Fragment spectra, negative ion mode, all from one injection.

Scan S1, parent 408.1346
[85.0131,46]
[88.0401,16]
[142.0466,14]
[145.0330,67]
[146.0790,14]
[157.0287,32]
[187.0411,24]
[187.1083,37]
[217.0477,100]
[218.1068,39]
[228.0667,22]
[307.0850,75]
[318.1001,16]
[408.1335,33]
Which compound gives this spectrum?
Fragments with one fitting formula: 88.0401 C3H6NO2-. No confident formula. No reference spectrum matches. tR 4.5 min.

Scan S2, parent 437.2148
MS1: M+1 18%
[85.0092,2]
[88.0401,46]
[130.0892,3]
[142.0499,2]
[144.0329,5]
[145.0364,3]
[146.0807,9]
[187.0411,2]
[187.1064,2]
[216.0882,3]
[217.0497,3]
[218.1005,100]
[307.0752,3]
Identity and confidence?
Composition C18H33N2O10-; not identified further. Much of the strong signal is not assigned to this ion. tR 4.5 min.

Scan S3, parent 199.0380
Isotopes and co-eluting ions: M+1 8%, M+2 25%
[78.9592,100] = O3P-
[96.9719,5]
[125.0033,18]
[152.9996,2]
[171.0079,2]
Best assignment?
Composition C5H12O6P-; not identified further. A better scan would help confirm this. tR 4.5 min.

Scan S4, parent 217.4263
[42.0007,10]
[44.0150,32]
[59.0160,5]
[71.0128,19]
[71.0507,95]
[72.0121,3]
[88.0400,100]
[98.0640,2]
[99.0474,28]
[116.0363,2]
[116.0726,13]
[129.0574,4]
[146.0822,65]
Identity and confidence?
No confident formula. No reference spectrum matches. The spectrum may be mixed. tR 4.5 min.

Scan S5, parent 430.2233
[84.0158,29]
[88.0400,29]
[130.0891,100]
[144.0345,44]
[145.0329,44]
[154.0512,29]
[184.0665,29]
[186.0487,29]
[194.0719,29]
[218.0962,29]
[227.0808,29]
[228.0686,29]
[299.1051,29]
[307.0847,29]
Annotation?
Fragments with one fitting formula: 88.0400 C3H6NO2-. No confident formula. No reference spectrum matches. tR 4.5 min.

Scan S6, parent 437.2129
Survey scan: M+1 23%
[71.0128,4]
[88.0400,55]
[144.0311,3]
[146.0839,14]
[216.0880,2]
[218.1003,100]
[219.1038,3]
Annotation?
Composition C18H33N2O10-; not identified further. Much of the strong signal is not assigned to this ion. tR 4.5 min.

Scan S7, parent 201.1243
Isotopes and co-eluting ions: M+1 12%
[59.0139,100] = C2H3O2-
[80.9658,13]
[87.0501,6]
[130.0827,6]
[140.1138,6]
What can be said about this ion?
Ion formula probably C9H17N2O3-. A better scan would help confirm this. tR 4.5 min.

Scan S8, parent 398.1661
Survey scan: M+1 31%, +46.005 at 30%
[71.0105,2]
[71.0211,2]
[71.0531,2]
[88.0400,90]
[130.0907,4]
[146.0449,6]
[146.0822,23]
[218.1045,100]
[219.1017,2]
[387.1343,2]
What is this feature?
Precursor loses C6H12O6 to 218.1045. Fragments with one fitting formula: 146.0822 C6H12NO3-, 88.0400 C3H6NO2-. No confident formula. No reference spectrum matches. tR 4.5 min.

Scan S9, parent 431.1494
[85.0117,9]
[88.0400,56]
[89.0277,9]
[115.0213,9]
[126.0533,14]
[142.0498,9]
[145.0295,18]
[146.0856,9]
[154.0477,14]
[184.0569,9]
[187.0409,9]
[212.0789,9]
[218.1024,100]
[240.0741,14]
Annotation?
Fragments with one fitting formula: 88.0400 C3H6NO2-. Formula candidates: C18H27N2O8S- (score 0.16, explains 92%). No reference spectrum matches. tR 4.5 min.

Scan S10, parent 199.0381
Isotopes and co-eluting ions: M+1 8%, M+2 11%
[78.9591,100] = O3P-
[125.0000,14] = C2H6O4P- (C3H6O2 lost)
Identity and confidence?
Ion formula probably C5H12O6P-. tR 4.5 min.

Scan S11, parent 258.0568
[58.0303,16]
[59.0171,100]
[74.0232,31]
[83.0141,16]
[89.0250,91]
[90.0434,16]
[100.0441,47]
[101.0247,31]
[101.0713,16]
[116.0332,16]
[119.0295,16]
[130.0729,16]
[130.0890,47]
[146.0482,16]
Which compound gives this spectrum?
Fragments with one fitting formula: 101.0713 C4H9N2O-, 101.0247 C4H5O3-, 89.0250 C3H5O3-, 83.0141 C4H3O2-, 58.0303 C2H4NO-. Often a marker: 89.0250 (lactate); isomers are possible. No confident formula. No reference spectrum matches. tR 4.5 min.

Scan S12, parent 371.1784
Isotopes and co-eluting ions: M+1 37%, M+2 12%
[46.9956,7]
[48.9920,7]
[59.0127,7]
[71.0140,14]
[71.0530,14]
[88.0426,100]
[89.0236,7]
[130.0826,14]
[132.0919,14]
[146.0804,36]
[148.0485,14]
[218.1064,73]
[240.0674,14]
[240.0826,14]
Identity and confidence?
Fragments with one fitting formula: 89.0236 C3H5O3-, 71.0140 C3H3O2-, 59.0127 C2H3O2-. No confident formula. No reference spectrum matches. tR 4.5 min.

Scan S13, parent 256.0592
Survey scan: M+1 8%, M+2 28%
[44.0168,8]
[59.0149,100] = C2H3O2-
[71.0151,11] = C3H3O2-
[71.0483,11]
[72.0526,11]
[88.0400,53] = C3H6NO2-
[89.0236,11] = C3H5O3-
[89.0435,8]
[99.0431,11]
[100.0413,22] = C4H6NO2-
[119.0310,11]
[146.0872,36]
[147.0875,14]
[153.9918,14] = C3H5ClNO4-
Annotation?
Ion formula probably C8H15ClNO6-. Likely class: Organooxygen compounds. A better scan would help confirm this. tR 4.5 min.

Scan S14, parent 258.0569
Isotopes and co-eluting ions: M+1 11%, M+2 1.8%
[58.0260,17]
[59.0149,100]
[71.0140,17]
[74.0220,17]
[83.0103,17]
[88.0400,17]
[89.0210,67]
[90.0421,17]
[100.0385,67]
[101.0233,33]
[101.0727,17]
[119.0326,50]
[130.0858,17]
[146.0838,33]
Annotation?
Ion formula probably C8H15ClNO6-. The selected precursor is its M+2 isotope peak. tR 4.5 min.

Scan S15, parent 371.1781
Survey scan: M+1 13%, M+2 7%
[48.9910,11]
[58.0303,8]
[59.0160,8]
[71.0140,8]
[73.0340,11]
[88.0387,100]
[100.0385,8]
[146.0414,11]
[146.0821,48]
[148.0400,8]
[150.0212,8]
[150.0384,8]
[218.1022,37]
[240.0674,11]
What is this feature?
Fragments with one fitting formula: 146.0821 C6H12NO3-, 71.0140 C3H3O2-, 58.0303 C2H4NO-. No confident formula. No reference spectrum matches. tR 4.5 min.

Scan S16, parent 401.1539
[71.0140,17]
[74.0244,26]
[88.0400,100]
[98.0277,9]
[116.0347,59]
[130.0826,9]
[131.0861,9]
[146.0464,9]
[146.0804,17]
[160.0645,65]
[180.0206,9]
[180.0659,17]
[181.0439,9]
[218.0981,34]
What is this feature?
Fragments with one fitting formula: 116.0347 C4H6NO3-, 88.0400 C3H6NO2-, 74.0244 C2H4NO2-, 71.0140 C3H3O2-. Often a marker: 74.0244 (glycinate); isomers are possible. No confident formula. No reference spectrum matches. tR 4.5 min.

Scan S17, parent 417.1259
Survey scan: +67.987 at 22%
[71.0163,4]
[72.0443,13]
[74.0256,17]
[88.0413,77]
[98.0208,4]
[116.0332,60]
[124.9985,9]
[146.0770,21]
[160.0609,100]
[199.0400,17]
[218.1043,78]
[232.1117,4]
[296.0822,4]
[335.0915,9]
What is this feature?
Fragments with one fitting formula: 88.0413 C3H6NO2-, 74.0256 C2H4NO2-, 72.0443 C3H6NO-. Often a marker: 74.0256 (glycinate); isomers are possible. No confident formula. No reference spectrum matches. tR 4.5 min.

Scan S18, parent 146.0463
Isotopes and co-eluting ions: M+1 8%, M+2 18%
[41.0041,50] = C2HO-
[41.9989,17] = CNO-
[43.0223,100]
[44.0169,17]
[58.0293,67] = C2H4NO- (C3H4O3 lost)
[74.0257,50] = C2H4NO2- (C3H4O2 lost)
[84.0532,17]
[102.0627,17]
Best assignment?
Composition C5H8NO4-; not identified further. Likely class: Carboxylic acids and derivatives. May be an in-source fragment. tR 4.5 min.

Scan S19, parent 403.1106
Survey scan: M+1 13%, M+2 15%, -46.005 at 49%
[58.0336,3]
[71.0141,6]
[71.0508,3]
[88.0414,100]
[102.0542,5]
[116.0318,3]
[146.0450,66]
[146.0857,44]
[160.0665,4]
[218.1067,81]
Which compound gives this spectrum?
Fragments with one fitting formula: 88.0414 C3H6NO2-, 71.0141 C3H3O2-. Formula candidates: C14H19N4O10- (score 0.41, explains 85%). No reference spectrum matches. tR 4.5 min.

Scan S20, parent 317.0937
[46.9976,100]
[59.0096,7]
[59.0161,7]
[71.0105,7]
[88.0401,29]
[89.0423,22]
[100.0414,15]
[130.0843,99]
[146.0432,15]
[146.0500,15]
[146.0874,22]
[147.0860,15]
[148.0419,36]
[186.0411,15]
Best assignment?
Fragments with one fitting formula: 100.0414 C4H6NO2-, 88.0401 C3H6NO2-. No confident formula. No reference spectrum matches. tR 4.5 min.

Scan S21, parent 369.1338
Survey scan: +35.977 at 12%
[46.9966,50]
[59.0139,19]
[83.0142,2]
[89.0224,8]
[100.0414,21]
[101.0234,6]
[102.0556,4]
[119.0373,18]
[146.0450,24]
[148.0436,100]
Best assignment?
Fragments with one fitting formula: 100.0414 C4H6NO2-, 59.0139 C2H3O2-. Formula candidates: C13H25N2O8S- (score 0.19, explains 89%). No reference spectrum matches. tR 4.5 min.

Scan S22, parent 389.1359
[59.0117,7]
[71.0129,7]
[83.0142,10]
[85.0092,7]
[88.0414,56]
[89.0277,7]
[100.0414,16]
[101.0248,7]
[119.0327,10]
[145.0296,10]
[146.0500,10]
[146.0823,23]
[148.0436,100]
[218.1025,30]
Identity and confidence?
Fragments with one fitting formula: 146.0823 C6H12NO3-, 101.0248 C4H5O3-, 100.0414 C4H6NO2-, 88.0414 C3H6NO2-, 83.0142 C4H3O2-, 71.0129 C3H3O2-. No confident formula. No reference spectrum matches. tR 4.5 min.

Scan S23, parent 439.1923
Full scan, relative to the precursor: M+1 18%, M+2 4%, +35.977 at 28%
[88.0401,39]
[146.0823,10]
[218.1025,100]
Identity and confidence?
Formula candidates: C17H31N2O11- (score 0.62, explains 100%). Top candidate: [M-H]- of C17H32N2O11. If C17H31N2O11-: main product ions: 218.1025 C9H16NO5-, 146.0823 C6H12NO3-, 88.0401 C3H6NO2-. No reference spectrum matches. tR 4.5 min.

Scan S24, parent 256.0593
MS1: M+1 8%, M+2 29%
[44.0122,6]
[58.0303,9] = C2H4NO-
[59.0150,82] = C2H3O2-
[71.0129,12] = C3H3O2-
[71.0496,15] = C4H7O-
[88.0414,100] = C3H6NO2-
[89.0251,15] = C3H5O3-
[100.0400,30] = C4H6NO2-
[101.0276,15]
[116.0726,9] = C5H10NO2-
[119.0342,15] = C4H7O4-
[146.0806,49]
[153.9902,12] = C3H5ClNO4-
[218.1004,12]
What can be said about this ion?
Tentatively N-acetylglucosamine, CC(=O)NC1C(O)OC(CO)C(O)C1O or a related isomer (C8H15NO6, [M+Cl]-). Likely class: Organooxygen compounds. tR 4.5 min.
Structure candidates, most likely first: N-acetylglucosamine, CC(=O)NC1C(O)OC(CO)C(O)C1O as [M+Cl]- (0.36); N-Acetyl-D-Mannosamine, CC(=O)NC(C=O)C(O)C(O)C(O)CO as [M+Cl]- (0.08); N-(2-chloroethyl)-2,3,4,5,6-pentahydroxyhexanamide, O=C(NCCCl)C(O)C(O)C(O)C(O)CO as [M-H]- (0.08); CC(=O)NC1C(O)OC(C(O)CO)C1O as [M+Cl]- (in silico) (0.03); not listed (0.45)

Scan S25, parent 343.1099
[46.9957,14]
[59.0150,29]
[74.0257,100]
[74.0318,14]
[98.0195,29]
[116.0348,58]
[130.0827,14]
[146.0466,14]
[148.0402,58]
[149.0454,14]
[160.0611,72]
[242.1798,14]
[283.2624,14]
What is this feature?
Fragments with one fitting formula: 116.0348 C4H6NO3-, 74.0257 C2H4NO2-, 59.0150 C2H3O2-. Often a marker: 74.0257 (glycinate); isomers are possible. No confident formula. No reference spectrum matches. tR 4.5 min.

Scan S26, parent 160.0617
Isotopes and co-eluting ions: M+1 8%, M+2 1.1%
[41.0059,8]
[41.9998,13] = CNO-
[70.0335,3]
[71.0519,3]
[72.0491,5]
[74.0257,100] = C2H4NO2- (C4H6O2 lost)
[98.0278,35]
[98.0640,6]
Best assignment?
Composition C6H10NO4-; not identified further. A better scan would help confirm this. tR 4.5 min.

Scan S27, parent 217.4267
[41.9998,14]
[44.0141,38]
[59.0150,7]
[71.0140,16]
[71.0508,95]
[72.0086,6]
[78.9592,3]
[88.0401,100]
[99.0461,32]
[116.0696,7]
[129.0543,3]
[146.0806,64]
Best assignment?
No confident formula. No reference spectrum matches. tR 4.5 min.

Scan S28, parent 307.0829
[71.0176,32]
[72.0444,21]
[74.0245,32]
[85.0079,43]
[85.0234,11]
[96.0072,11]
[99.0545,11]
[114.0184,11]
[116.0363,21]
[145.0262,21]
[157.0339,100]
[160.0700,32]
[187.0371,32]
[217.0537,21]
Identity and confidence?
Fragments with one fitting formula: 114.0184 C4H4NO3-, 74.0245 C2H4NO2-, 72.0444 C3H6NO-. Often a marker: 74.0245 (glycinate); isomers are possible. No confident formula. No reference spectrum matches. tR 4.5 min.

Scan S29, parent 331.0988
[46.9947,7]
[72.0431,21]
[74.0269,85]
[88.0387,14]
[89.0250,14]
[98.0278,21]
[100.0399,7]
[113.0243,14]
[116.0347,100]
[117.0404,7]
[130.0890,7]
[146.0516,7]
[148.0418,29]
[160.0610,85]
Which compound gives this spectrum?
Fragments with one fitting formula: 116.0347 C4H6NO3-, 113.0243 C5H5O3-, 89.0250 C3H5O3-. No confident formula. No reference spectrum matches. tR 4.6 min.

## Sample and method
Sample origin: Homo sapiens
MS platform: ABI Sciex 6600 TripleTOF
This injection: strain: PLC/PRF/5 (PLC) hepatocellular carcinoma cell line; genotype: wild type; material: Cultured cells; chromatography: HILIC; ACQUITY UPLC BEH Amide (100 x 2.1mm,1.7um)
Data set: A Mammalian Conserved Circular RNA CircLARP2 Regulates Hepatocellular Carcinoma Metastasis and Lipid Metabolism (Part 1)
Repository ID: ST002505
